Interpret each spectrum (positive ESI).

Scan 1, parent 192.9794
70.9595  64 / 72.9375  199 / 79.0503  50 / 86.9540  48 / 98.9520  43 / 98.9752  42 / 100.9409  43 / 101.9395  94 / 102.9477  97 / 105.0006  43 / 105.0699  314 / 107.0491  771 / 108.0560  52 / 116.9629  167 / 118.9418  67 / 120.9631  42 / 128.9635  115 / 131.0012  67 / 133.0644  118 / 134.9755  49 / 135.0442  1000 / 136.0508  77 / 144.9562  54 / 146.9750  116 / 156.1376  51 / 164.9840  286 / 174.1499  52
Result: Neutral losses: CO to 164.9840, CH2O2 to 146.9750, CH2O2 + H2O to 128.9635. Formula: undetermined. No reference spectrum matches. tR 0.2 min.

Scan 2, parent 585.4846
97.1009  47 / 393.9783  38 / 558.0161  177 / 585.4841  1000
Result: Tentative composition C36H66NaO4+. Another ion of the same compound would help confirm this. tR 7.6 min.

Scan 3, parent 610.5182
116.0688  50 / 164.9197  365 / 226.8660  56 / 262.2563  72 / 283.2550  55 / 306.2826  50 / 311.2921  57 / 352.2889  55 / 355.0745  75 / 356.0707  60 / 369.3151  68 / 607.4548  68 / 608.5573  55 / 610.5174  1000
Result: Tentative composition C38H69NNaO3+. Another ion of the same compound would help confirm this. tR 8.2 min.
